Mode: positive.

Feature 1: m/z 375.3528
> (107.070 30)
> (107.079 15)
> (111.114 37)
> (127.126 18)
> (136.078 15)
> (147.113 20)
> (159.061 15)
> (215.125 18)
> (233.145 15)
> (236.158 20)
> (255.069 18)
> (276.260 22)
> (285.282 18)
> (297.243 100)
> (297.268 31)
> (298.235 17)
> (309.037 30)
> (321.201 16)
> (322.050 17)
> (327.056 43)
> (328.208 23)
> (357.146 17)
By mass alone: 107.070 C4H11O3+. Observed at 989 s.

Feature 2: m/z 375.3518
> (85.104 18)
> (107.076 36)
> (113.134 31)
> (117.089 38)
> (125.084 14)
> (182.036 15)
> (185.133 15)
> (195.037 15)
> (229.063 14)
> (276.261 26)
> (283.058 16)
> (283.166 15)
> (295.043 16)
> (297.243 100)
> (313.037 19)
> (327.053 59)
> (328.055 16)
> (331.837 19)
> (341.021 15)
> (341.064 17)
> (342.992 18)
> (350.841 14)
By mass alone: 113.134 C8H17+. Observed at 1000 s.

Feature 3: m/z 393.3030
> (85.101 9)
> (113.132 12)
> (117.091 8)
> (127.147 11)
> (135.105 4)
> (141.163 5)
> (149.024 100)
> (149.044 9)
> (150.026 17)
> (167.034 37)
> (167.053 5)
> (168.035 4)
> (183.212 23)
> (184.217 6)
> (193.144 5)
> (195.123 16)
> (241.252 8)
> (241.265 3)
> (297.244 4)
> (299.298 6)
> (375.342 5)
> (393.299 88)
Best ion formula, uncertain: C22H42NaO4+. A better scan would help confirm this. Observed at 1005 s.

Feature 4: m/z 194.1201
> (89.040 3)
> (91.054 2)
> (105.071 21) "C8H9+"
> (106.074 2)
> (107.048 34) "C7H7O+"
> (108.053 4)
> (133.065 18) "C9H9O+"
> (134.068 5)
> (135.044 100) "C8H7O2+"
> (135.071 5)
> (136.048 9)
> (136.060 3)
> (192.140 9)
> (194.118 34) "C11H16NO2+ precursor"
Best ion formula, uncertain: C11H16NO2+. Confidence 0.79. Observed at 1014 s.

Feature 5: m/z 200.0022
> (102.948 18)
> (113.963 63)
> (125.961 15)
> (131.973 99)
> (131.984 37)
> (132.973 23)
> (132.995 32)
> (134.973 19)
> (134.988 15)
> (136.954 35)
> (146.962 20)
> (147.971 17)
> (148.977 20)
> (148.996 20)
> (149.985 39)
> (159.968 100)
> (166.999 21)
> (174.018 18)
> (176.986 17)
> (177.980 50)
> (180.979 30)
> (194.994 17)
Ranked ion formulas (unconfirmed): C7H6NO4S+ (score 0.58, explains 51%). If right, neutral C7H5NO4S, [M+H]+. Under C7H6NO4S+: fragment formulas: 159.968 C4H2NO4S+, 149.985 C3H4NO4S+, 147.971 C3H2NO4S+, 134.973 C3H3O4S+, 132.995 C4H5O3S+, 131.973 C3H2NO3S+, 113.963 C3NO2S+. Observed at 1037 s.

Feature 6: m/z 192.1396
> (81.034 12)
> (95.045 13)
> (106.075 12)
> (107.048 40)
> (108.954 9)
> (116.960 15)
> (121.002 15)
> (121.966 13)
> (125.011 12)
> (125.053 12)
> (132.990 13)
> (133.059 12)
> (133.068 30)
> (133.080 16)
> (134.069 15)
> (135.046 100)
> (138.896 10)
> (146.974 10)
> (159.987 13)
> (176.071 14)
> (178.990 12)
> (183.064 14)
Best ion formula, uncertain: C12H18NO+. Some main peaks are unassigned, so the spectrum may be mixed. Observed at 1048 s.

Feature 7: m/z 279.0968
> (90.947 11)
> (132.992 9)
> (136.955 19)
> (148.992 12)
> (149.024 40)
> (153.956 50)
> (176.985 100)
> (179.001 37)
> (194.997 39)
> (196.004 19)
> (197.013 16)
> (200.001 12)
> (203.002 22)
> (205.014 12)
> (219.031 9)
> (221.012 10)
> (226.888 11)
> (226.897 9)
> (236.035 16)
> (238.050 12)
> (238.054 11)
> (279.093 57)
Likely metal adduct ion. Confidence 0.58. Observed at 1050 s.

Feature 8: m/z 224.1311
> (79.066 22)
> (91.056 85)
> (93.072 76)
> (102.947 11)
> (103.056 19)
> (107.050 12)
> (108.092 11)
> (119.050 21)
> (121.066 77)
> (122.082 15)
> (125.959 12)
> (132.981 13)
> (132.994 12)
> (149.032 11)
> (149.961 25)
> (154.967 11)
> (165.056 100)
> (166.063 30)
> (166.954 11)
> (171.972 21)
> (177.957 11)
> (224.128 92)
Best ion formula, uncertain: C12H18NO3+. Observed at 1059 s.

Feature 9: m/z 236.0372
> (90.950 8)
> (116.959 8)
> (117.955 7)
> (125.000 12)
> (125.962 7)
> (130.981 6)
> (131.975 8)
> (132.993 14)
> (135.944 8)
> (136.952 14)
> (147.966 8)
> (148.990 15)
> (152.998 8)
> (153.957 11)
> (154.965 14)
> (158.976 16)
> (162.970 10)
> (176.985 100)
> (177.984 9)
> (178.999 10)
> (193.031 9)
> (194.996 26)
Ranked ion formulas (unconfirmed): C8H12Cl2N3O+ (score 0.09, explains 70%). Observed at 1065 s.

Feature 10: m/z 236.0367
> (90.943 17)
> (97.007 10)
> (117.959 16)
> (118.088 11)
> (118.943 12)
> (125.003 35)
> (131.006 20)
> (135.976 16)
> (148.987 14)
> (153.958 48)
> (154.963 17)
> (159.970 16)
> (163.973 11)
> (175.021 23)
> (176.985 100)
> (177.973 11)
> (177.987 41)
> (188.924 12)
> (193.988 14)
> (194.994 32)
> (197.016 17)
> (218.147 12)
Mass differences fit C3H6 to 193.988. Observed at 1068 s.

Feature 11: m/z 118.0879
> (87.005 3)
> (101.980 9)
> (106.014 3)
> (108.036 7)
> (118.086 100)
Best ion formula, uncertain: C5H12NO2+. Observed at 1068 s.

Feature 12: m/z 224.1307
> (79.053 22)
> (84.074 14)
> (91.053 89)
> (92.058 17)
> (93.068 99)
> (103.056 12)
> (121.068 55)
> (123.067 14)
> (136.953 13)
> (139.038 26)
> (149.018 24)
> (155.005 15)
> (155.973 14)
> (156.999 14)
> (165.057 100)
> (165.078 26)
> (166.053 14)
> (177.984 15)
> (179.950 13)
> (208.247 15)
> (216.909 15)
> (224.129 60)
Best ion formula, uncertain: C12H18NO3+. Some main peaks are unassigned, so the spectrum may be mixed. Observed at 1069 s.

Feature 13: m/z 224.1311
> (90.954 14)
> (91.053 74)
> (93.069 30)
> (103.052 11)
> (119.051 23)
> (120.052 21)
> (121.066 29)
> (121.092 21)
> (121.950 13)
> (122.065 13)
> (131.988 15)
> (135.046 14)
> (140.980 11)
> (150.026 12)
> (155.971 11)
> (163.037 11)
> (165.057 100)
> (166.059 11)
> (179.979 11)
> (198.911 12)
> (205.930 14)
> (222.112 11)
Mass differences fit C3H9N to 165.057. Ranked ion formulas (unconfirmed): C9H22NO3S+ (score 0.12, explains 46%). Observed at 1072 s.

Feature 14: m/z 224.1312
> (89.047 14)
> (91.056 45) "C7H7+"
> (91.064 18)
> (93.065 17)
> (93.076 14)
> (119.048 12) "C8H7O+"
> (120.051 9)
> (121.054 10)
> (121.065 41) "C8H9O+"
> (125.000 8)
> (129.994 10)
> (136.955 17)
> (159.967 7)
> (163.096 9)
> (165.054 100) "C9H9O3+"
> (165.980 12)
> (166.058 21)
> (177.009 11)
> (200.971 9)
> (216.945 9)
> (222.126 8)
> (224.129 56)
Best ion formula, uncertain: C12H18NO3+. Confidence 0.81. Observed at 1077 s.

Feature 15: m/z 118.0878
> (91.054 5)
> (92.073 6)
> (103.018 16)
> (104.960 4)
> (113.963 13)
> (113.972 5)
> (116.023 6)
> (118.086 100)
Best ion formula, uncertain: C5H12NO2+. Observed at 1079 s.

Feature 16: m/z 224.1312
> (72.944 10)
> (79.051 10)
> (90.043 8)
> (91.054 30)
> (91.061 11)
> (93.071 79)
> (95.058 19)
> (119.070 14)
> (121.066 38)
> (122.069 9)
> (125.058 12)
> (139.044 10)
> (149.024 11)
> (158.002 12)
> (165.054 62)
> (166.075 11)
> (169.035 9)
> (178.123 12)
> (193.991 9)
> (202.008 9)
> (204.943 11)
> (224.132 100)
Mass differences fit CH2O2 to 178.123, C3H9N to 165.054. Ranked ion formulas (unconfirmed): C12H18NO3+ (score 0.72, explains 48%). If right, neutral C12H17NO3, [M+H]+. Under C12H18NO3+: fragment formulas: 178.123 C11H16NO+, 165.054 C9H9O3+, 125.058 C7H9O2+, 121.066 C8H9O+, 119.070 C5H11O3+, 93.071 C7H9+, 91.054 C7H7+. Observed at 1080 s.

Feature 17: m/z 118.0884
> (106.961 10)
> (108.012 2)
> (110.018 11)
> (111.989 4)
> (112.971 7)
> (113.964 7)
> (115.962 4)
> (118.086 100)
Best ion formula, uncertain: C5H12NO2+. A better scan would help confirm this. Observed at 1084 s.

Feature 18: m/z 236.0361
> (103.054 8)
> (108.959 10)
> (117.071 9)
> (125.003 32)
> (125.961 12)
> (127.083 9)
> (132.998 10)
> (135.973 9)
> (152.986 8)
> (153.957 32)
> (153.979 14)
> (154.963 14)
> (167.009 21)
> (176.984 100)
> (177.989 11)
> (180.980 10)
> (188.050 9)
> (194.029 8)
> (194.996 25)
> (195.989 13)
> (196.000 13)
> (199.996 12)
Ranked ion formulas (unconfirmed): C6H10N3O5S+ (score 0.12, explains 72%). Observed at 1085 s.

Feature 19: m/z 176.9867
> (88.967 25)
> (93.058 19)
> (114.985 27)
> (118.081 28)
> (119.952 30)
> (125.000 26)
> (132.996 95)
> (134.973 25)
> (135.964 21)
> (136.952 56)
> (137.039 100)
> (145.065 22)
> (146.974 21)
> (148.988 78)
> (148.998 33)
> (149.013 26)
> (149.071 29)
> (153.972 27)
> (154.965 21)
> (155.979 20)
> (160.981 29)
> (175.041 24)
Mass differences fit CH2O to 146.974, CO2 to 132.996. Observed at 1085 s.

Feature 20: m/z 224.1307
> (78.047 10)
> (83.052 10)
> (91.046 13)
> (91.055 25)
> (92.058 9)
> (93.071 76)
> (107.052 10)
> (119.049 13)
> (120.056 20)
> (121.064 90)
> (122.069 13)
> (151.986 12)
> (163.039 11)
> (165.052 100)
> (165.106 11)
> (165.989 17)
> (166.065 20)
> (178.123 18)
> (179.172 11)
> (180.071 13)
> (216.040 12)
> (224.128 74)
Best ion formula, uncertain: C12H18NO3+. Observed at 1086 s.

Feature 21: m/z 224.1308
> (77.041 28)
> (79.056 12)
> (91.056 42) "C7H7+"
> (93.071 30) "C7H9+"
> (94.071 8)
> (103.051 17)
> (108.014 7)
> (117.977 7)
> (119.050 8) "C8H7O+"
> (120.057 14)
> (121.062 33)
> (152.997 7)
> (157.993 8)
> (163.076 8) "C10H11O2+"
> (165.054 100) "C9H9O3+"
> (166.060 16)
> (179.981 7)
> (181.032 8)
> (193.997 8)
> (197.970 8)
> (222.112 6)
> (224.133 29)
Ion formula C12H18NO3+; adduct and structure open. A better scan would help confirm this. Confidence 0.90. Observed at 1096 s.

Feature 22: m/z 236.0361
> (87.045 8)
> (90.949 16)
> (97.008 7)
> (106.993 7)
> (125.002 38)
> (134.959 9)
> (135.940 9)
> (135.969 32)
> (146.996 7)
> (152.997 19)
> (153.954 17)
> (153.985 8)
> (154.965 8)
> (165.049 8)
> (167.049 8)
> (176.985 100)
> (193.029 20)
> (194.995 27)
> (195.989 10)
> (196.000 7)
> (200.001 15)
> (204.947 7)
Mass differences fit HNCO to 193.029. By mass alone: 87.045 C4H7O2+. Observed at 1098 s.
